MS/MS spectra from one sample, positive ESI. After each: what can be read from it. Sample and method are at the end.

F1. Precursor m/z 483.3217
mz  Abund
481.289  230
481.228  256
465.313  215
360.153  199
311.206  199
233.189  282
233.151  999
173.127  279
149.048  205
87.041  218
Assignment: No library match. No confident formula. Precursor loses H2O to 465.313. Eluted at 5.8 min.

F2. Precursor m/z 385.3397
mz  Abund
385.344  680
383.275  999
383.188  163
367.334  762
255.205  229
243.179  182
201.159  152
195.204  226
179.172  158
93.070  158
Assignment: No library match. No confident formula. Eluted at 7.4 min.

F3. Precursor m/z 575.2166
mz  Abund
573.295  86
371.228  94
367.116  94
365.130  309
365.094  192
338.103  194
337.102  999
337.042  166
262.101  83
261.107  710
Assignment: Ion formula probably C31H36NaO9+. A better scan would help confirm this. Estimated probability 0.67. Eluted at 5.7 min.
Peak assignments: m/z 261.107 C13H18NaO4+; m/z 337.102 C18H18NaO5+

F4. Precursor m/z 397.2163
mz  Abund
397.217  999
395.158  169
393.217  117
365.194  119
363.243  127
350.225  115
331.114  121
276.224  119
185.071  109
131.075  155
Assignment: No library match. No confident formula. Precursor loses CH4O to 365.194. Eluted at 5.3 min.

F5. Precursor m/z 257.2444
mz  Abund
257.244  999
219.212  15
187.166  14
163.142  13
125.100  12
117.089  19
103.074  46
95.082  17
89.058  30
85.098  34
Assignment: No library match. No confident formula. Eluted at 7.6 min.

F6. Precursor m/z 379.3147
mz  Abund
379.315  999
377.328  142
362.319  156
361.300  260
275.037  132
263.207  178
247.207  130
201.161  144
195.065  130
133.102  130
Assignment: Ion formula probably C22H44NaO3+. Another ion of the same compound would help confirm this. Eluted at 7.6 min.

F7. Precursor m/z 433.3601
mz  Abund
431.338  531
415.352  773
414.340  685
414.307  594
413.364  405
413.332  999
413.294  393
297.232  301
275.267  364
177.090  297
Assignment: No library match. No confident formula. Precursor loses H2O to 415.352. Eluted at 8.2 min.

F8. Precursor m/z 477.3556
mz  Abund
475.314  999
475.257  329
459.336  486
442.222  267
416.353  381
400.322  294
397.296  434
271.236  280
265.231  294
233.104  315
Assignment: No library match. No confident formula. Eluted at 7.6 min.

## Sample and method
Organism or sample type: Homo sapiens
MS platform: maXis
Material: skin swab
Treatment: decomposition of donor body outdoors
Extract: 80% methanol
Method: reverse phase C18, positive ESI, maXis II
Clinical group: deceased
Title: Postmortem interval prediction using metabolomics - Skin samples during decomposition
